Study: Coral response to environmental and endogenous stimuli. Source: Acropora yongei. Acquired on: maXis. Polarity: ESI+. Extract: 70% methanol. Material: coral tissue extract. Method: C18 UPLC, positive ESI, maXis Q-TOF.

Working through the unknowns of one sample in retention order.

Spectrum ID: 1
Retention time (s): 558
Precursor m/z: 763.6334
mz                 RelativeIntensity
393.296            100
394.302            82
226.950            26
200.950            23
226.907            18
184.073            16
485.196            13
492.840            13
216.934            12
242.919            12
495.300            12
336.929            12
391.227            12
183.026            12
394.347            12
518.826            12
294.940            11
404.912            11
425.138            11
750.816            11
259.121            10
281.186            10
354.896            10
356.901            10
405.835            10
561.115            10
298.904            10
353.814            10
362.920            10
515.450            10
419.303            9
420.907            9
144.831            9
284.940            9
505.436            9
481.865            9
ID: Ion formula probably C42H88N2O7P+.

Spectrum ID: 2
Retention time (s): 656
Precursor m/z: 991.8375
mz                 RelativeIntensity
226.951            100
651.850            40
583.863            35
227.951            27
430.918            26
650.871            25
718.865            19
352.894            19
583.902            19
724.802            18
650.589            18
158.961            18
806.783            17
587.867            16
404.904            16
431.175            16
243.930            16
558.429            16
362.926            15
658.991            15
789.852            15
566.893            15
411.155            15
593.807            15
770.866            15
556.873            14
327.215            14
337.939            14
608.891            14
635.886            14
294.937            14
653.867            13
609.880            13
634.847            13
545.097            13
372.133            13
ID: Ion formula probably C63H111N2O6+. Another ion of the same compound would help confirm this. Some main peaks are unassigned, so the spectrum may be mixed.

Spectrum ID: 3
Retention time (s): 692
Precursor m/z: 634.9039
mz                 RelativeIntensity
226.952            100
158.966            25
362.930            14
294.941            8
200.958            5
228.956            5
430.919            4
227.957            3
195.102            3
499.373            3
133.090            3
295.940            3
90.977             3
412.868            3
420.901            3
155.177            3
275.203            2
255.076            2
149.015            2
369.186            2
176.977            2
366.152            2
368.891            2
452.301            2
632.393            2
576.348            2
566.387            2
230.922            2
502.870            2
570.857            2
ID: Likely inorganic or metal-containing ion.

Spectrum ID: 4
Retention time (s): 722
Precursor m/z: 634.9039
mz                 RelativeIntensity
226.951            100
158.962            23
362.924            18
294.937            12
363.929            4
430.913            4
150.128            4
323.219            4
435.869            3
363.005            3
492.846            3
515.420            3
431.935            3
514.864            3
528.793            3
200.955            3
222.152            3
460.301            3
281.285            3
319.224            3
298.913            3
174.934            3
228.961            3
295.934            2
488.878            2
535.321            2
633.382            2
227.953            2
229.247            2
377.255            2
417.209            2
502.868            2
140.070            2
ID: Likely inorganic or metal-containing ion.

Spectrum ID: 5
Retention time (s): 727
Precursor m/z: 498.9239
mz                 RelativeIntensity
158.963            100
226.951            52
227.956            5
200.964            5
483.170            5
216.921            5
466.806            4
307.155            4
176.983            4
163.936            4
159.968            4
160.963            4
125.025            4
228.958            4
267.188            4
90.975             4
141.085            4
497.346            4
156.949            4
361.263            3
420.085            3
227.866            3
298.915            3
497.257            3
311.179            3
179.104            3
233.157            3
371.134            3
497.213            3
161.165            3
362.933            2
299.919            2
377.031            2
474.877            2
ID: Likely inorganic or metal-containing ion.

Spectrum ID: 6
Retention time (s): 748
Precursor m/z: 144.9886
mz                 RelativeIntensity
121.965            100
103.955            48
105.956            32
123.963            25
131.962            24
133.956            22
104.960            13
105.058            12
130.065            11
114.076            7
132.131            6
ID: Likely inorganic or metal-containing ion.

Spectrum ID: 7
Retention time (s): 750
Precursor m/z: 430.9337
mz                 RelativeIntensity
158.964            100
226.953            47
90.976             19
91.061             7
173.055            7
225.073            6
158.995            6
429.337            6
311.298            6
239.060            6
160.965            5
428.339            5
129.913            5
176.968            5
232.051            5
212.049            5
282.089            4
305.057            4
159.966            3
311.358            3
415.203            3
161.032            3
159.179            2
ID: Likely inorganic or metal-containing ion.

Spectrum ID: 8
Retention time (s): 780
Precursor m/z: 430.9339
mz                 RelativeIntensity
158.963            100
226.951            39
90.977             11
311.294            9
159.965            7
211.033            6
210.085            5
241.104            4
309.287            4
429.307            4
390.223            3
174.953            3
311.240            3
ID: Likely inorganic or metal-containing ion.

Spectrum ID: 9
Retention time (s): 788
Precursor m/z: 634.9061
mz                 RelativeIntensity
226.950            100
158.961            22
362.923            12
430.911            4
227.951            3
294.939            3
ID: Likely inorganic or metal-containing ion.

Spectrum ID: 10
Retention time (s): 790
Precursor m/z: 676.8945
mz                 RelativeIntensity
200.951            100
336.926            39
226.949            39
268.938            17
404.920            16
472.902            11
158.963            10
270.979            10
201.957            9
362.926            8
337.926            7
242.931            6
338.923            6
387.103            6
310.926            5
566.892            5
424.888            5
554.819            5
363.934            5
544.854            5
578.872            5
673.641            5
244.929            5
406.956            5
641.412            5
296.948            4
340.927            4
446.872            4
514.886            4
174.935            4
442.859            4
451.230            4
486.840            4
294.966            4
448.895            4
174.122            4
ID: Likely inorganic or metal-containing ion. A better scan would help confirm this.
